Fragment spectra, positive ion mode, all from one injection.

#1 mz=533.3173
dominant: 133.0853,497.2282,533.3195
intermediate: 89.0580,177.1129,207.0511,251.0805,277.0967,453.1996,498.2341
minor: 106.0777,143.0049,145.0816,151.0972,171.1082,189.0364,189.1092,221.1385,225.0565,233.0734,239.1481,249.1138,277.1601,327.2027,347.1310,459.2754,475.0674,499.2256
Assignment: Tentative composition C23H49O13+. This scan alone may not settle the call. Much of the strong signal is not assigned to this ion. tR 2.7 min.

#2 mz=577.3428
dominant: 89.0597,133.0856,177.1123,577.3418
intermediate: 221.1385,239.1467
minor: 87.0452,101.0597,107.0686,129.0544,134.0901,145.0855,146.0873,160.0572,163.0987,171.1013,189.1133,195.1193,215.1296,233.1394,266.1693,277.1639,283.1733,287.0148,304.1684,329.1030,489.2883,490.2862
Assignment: Ion C25H53O14+, likely [M+H]+ of C25H52O14; structure open. Confidence 0.77. tR 2.8 min.
Assigned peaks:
- 577.3418 precursor
- 489.2883 C21H45O12+ (loss of C4H8O2)
- 283.1733 C12H27O7+
- 277.1639 C13H25O6+
- 221.1385 C10H21O5+
- 171.1013 C9H15O3+
- 145.0855 C7H13O3+
- 133.0856 C6H13O3+
- 129.0544 C6H9O3+
- 101.0597 C5H9O2+
- 89.0597 C4H9O2+

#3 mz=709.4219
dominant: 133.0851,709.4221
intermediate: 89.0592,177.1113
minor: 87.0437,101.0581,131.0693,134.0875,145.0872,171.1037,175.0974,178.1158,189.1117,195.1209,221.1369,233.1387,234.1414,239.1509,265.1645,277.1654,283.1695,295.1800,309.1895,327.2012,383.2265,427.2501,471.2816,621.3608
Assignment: Ion C31H65O17+, likely [M+H]+ of C31H64O17; structure open. Confidence 0.81. tR 3.0 min.
Assigned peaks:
- 709.4221 precursor
- 471.2816 C21H43O11+
- 383.2265 C17H35O9+
- 327.2012 C14H31O8+
- 309.1895 C14H29O7+
- 283.1695 C19H23O2+
- 277.1654 C13H25O6+
- 265.1645 C12H25O6+
- 233.1387 C11H21O5+
- 221.1369 C10H21O5+
- 189.1117 C9H17O4+
- 133.0851 C6H13O3+
- 131.0693 C6H11O3+
- 89.0592 C4H9O2+
- 87.0437 C4H7O2+

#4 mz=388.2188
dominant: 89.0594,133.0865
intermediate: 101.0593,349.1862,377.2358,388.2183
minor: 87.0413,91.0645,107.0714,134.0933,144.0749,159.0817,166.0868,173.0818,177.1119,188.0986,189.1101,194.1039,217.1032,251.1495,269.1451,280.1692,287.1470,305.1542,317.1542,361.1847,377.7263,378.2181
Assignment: Small ions: 166.0868 C9H12NO2+, 133.0865 C6H13O3+, 89.0594 C4H9O2+. tR 3.1 min.

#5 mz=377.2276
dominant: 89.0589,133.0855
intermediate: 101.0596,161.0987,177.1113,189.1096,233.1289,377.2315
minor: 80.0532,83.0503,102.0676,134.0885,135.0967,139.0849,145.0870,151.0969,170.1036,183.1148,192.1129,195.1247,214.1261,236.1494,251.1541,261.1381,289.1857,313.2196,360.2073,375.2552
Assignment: Small ions: 89.0589 C4H9O2+. Formula candidates: C17H33N2O7+ (54% of fragment height). tR 3.1 min.

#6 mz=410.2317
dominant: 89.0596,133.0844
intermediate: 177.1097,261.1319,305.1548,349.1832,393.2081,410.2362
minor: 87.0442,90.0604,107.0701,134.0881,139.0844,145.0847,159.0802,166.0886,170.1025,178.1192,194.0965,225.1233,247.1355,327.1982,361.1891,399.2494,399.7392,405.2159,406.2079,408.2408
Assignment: Small ions: 89.0596 C4H9O2+, 87.0442 C4H7O2+. Formula candidates: C17H36N3O6S+ (64% of fragment height). tR 3.1 min.

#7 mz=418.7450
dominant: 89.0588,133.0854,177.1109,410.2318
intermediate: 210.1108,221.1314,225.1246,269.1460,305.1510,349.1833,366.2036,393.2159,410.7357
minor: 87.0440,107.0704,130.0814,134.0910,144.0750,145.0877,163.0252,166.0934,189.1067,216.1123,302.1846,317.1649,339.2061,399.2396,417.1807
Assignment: Small ions: 107.0704 C4H11O3+, 89.0588 C4H9O2+, 87.0440 C4H7O2+. tR 3.1 min.

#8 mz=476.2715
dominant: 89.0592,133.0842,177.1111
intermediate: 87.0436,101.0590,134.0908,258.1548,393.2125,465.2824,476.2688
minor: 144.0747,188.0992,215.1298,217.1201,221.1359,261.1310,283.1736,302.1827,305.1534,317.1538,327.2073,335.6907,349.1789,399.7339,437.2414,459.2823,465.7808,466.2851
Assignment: Small ions: 89.0592 C4H9O2+, 87.0436 C4H7O2+. tR 3.3 min.

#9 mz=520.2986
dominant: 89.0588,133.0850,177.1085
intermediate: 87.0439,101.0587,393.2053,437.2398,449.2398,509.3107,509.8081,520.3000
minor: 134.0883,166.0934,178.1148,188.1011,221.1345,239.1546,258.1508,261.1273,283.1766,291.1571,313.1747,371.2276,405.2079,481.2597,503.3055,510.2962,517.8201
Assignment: Small ions: 89.0588 C4H9O2+, 87.0439 C4H7O2+. tR 3.3 min.

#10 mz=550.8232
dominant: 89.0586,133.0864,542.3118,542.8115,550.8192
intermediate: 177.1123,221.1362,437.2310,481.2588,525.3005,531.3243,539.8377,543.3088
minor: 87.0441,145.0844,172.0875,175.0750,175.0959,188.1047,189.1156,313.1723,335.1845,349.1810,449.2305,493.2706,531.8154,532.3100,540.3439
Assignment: Small ions: 133.0864 C6H13O3+, 89.0586 C4H9O2+, 87.0441 C4H7O2+. tR 3.4 min.

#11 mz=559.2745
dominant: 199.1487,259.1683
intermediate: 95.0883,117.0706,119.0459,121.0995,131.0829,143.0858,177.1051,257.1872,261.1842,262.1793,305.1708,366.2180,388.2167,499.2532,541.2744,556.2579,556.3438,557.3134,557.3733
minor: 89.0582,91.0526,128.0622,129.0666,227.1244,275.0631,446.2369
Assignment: Tentative composition C27H43O12+. Confidence 0.84. tR 5.2 min.
Assigned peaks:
- 499.2532 C25H39O10+ (loss of C2H4O2)
- 366.2180 C24H30O3+•
- 261.1842 C17H25O2+
- 259.1683 C17H23O2+
- 199.1487 C15H19+
- 143.0858 C11H11+
- 117.0706 C9H9+

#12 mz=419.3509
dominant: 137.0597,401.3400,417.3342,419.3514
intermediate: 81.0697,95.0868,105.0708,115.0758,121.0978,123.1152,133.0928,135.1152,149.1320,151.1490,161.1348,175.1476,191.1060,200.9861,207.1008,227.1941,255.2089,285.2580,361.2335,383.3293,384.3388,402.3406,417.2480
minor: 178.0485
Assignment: Ion formula C27H47O3+; adduct and structure open. tR 6.5 min.

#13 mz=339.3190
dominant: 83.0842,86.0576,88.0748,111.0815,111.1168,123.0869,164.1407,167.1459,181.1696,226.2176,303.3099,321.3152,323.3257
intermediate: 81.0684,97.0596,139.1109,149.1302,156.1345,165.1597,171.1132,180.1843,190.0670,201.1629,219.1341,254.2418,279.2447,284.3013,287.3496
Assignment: Small ions: 111.1168 C8H15+, 88.0748 C4H10NO+. tR 8.5 min.

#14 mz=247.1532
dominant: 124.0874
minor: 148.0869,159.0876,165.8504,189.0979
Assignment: Formula candidates: C12H23O5+ (49% of fragment height). tR 10.2 min.

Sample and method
Organism: Homo sapiens
Instrument: maXis impact HD
Study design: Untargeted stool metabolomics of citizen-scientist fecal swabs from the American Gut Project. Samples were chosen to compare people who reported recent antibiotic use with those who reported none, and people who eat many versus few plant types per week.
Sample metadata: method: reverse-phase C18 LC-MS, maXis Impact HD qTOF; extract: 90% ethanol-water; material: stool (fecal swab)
Data set: American Gut Phase 1 - Metabolomics
Repository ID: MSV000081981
